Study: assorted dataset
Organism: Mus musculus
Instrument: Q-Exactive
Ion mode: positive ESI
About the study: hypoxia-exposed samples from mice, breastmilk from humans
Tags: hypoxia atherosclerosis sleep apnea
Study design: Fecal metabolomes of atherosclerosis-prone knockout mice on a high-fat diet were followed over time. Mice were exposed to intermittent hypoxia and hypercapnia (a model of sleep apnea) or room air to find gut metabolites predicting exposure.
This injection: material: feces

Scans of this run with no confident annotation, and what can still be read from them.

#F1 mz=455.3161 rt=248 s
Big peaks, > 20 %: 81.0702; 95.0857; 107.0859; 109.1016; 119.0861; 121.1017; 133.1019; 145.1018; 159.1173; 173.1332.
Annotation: Small ions: 173.1332 C13H17+, 159.1173 C12H15+, 145.1018 C11H13+, 133.1019 C10H13+, 121.1017 C9H13+, 119.0861 C9H11+, 109.1016 C8H13+, 107.0859 C8H11+, 95.0857 C7H11+, 81.0702 C6H9+.

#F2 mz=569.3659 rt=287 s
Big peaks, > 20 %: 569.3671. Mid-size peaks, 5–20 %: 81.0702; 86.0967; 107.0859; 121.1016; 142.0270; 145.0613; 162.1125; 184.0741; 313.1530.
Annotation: Small ions: 162.1125 C7H16NO3+, 145.0613 C5H9N2O3+, 121.1016 C9H13+, 107.0859 C8H11+, 86.0967 C5H12N+, 81.0702 C6H9+. Ranked ion formulas (unconfirmed): C27H49N6O7+ (score 0.16, explains 95%).

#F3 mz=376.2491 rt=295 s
Big peaks, > 20 %: 81.0701 [C6H9+]; 95.0857 [C7H11+]; 107.0858 [C8H11+]; 109.1015 [C8H13+]; 121.1016 [C9H13+]; 135.1174 [C10H15+]; 147.1174 [C11H15+]; 252.1234 [C13H18NO4+]; 357.2794; 358.2827.
Annotation: The ion is C22H34NO4+. A better scan would help confirm this. (p = 0.95)

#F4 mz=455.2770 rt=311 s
Big peaks, > 20 %: 98.9843 [H4O4P+]; 155.0107 [C3H8O5P+]. Mid-size peaks, 5–20 %: 83.0857 [C6H11+]; 95.0856 [C7H11+]; 97.1014 [C7H13+]; 109.1014 [C8H13+]; 121.1015 [C9H13+]; 149.0964 [C10H13O+]; 173.0214 [C3H10O6P+]; 229.0474 [C6H14O7P+].
Annotation: Tentatively the lipid LPG O-15:1 (C21H43O8P, [M+H]+). (p = 0.68)

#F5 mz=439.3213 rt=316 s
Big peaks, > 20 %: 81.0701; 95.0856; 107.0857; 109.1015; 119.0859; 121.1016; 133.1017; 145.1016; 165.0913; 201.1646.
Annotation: Small ions: 145.1016 C11H13+, 133.1017 C10H13+, 121.1016 C9H13+, 119.0859 C9H11+, 109.1015 C8H13+, 107.0857 C8H11+, 95.0856 C7H11+, 81.0701 C6H9+.

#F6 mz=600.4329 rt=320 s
Big peaks, > 20 %: 57.0704 [C4H9+]; 71.0859 [C5H11+]; 85.1013 [C6H13+]; 89.0598 [C4H9O2+]; 103.0391 [C4H7O3+]; 133.0864 [C6H13O3+]. Mid-size peaks, 5–20 %: 81.0701 [C6H9+]; 84.0809; 87.0442 [C4H7O2+]; 95.0856 [C7H11+].
Annotation: C29H62NO11+; most likely C29H58O11 as [M+NH4]+. No structure assigned. A better scan would help confirm this. (p = 0.92).
Possible structures for C29H58O11 [M+NH4]+ (probability): CCCCCCCCCCCOCCOCCOCCOCCOCCOCCOCCOCCOCC(=O)O (in silico), p=0.17; something else, p=0.83

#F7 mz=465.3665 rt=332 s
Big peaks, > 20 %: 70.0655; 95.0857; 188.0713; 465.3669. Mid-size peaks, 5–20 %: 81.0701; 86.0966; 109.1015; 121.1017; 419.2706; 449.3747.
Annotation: Small ions: 121.1017 C9H13+, 109.1015 C8H13+, 95.0857 C7H11+, 86.0966 C5H12N+, 81.0701 C6H9+, 70.0655 C4H8N+. Often a marker: 86.0966 (leucine or isoleucine immonium), 70.0655 (proline immonium); isomers are possible.

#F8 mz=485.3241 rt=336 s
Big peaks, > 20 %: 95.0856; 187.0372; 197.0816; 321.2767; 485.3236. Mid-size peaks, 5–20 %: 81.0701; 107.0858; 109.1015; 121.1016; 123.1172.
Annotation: Small ions: 123.1172 C9H15+, 121.1016 C9H13+, 109.1015 C8H13+, 107.0858 C8H11+, 95.0856 C7H11+, 81.0701 C6H9+. Ranked ion formulas (unconfirmed): C28H46NaO5+ (score 0.13, explains 93%).
